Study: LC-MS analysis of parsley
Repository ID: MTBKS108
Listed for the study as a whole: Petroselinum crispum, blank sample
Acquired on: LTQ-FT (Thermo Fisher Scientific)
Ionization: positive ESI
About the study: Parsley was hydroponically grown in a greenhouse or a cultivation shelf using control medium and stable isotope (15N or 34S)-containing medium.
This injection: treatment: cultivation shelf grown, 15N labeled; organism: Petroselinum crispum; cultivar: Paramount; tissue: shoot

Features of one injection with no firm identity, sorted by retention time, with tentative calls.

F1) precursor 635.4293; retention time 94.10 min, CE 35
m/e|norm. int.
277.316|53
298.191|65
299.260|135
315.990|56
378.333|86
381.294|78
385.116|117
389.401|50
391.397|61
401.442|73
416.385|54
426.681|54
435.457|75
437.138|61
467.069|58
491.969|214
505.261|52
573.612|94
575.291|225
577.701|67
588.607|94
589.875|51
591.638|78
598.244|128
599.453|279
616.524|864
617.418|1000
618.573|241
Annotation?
Neutral losses: H2O to 617.418, HCl to 599.453.

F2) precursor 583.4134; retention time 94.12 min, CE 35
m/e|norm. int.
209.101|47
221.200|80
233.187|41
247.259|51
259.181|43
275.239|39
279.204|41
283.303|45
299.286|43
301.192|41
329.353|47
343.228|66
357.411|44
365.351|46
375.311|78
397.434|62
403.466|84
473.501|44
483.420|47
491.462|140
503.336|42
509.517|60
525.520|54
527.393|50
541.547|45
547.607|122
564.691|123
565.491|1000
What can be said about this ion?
Best ion formula, uncertain: C40H55O3+. This ion alone may not settle the call. Much of the strong signal is not assigned to this ion.

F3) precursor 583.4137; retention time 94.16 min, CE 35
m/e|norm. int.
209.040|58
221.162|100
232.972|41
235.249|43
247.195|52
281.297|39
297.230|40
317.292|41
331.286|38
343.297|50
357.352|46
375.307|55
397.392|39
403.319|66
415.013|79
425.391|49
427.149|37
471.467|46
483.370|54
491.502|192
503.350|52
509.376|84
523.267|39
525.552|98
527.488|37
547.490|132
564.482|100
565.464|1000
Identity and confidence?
Best ion formula, uncertain: C40H55O3+. This ion alone may not settle the call. Much of the strong signal is not assigned to this ion.

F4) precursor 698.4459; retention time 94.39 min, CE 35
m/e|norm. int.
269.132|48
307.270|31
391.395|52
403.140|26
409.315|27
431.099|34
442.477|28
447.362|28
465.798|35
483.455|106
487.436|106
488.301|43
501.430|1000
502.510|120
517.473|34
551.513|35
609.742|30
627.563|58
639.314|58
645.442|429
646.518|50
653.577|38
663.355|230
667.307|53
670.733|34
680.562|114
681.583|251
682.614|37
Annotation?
Tentative formulas, best first: C37H64NO11+, score 0.45.

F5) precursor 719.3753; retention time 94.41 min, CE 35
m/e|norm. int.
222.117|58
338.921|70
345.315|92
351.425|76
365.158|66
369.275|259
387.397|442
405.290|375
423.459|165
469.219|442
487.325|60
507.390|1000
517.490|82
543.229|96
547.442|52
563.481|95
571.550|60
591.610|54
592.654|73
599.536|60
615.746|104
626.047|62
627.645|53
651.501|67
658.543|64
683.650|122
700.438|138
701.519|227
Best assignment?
Tentative formulas, best first: C37H55N2O12+, score 0.20.

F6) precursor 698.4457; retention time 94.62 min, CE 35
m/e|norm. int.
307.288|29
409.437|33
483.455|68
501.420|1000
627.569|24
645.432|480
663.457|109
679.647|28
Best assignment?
Unknown.

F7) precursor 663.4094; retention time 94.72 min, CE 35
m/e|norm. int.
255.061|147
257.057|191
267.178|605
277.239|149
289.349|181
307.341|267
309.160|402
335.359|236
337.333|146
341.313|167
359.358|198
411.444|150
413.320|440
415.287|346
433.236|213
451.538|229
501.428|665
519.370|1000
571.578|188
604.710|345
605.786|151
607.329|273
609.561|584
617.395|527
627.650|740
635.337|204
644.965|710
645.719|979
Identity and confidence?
Not annotated.

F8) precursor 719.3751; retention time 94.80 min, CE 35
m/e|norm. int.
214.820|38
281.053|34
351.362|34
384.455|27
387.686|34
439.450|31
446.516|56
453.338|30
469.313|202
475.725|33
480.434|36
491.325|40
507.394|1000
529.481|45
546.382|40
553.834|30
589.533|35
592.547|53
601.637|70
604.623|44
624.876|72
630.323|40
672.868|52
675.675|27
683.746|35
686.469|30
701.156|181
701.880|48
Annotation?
Tentative formulas, best first: C37H55N2O12+, score 0.10.

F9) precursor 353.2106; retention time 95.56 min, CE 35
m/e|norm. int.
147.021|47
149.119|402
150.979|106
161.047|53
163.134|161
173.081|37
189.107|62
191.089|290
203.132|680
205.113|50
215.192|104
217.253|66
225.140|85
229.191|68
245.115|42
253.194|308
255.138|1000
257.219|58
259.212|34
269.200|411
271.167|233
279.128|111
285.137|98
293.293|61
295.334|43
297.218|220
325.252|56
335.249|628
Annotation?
Best ion formula, uncertain: C23H29O3+. Much of the strong signal is not assigned to this ion.

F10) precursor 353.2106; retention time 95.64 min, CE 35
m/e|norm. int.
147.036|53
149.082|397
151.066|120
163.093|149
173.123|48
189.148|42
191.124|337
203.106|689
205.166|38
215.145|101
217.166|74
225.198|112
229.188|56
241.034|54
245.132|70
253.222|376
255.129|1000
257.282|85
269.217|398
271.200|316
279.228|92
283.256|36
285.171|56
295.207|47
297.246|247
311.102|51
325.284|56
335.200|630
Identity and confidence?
Neutral losses: H2O to 335.200. Small ions: 149.082 C7H9N4+.

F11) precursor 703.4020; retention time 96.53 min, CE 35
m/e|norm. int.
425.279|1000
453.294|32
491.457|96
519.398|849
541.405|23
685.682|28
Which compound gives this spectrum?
Tentative formulas, best first: C34H59N2O13+, score 0.11.

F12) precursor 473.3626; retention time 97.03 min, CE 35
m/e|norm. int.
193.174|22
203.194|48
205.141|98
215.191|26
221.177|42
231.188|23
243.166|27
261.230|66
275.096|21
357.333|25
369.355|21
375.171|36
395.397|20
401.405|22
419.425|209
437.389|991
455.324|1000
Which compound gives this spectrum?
Best ion formula, uncertain: C30H49O4+. This scan alone may not settle the call. Much of the strong signal is not assigned to this ion.

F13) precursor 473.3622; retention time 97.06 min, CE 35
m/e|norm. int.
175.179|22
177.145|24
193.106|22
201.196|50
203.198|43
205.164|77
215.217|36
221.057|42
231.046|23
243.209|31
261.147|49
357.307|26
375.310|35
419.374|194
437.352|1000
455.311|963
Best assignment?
Best ion formula, uncertain: C30H49O4+. Much of the strong signal is not assigned to this ion.

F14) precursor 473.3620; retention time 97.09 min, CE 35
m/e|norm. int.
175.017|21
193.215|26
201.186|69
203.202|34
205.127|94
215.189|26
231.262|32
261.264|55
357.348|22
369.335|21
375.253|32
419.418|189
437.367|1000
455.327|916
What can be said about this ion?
Best ion formula, uncertain: C30H49O4+. Much of the strong signal is not assigned to this ion.

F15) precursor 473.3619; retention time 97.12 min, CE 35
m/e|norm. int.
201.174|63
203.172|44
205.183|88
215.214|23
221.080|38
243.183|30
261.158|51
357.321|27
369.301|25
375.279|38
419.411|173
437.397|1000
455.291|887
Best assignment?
Best ion formula, uncertain: C30H49O4+. This scan alone may not settle the call. Much of the strong signal is not assigned to this ion.

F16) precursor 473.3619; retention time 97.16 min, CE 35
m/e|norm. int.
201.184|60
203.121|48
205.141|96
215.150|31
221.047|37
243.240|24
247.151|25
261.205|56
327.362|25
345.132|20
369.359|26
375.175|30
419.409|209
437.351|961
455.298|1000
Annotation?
Best ion formula, uncertain: C30H49O4+. Much of the strong signal is not assigned to this ion.

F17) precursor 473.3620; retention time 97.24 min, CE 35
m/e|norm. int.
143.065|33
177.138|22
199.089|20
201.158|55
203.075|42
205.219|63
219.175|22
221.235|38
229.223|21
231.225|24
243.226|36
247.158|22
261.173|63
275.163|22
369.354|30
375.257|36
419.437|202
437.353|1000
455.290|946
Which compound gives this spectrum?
Best ion formula, uncertain: C30H49O4+. This scan alone may not settle the call. Much of the strong signal is not assigned to this ion.

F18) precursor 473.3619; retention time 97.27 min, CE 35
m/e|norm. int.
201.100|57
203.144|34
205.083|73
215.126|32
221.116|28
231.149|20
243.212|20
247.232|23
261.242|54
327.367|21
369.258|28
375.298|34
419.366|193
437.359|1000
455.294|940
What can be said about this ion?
Best ion formula, uncertain: C30H49O4+. This scan alone may not settle the call. Much of the strong signal is not assigned to this ion.

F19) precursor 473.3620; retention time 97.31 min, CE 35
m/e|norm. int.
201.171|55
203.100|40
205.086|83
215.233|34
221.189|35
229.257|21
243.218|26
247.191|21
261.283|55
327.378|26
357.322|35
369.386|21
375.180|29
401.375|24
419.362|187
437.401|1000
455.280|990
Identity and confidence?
Best ion formula, uncertain: C30H49O4+. Much of the strong signal is not assigned to this ion.
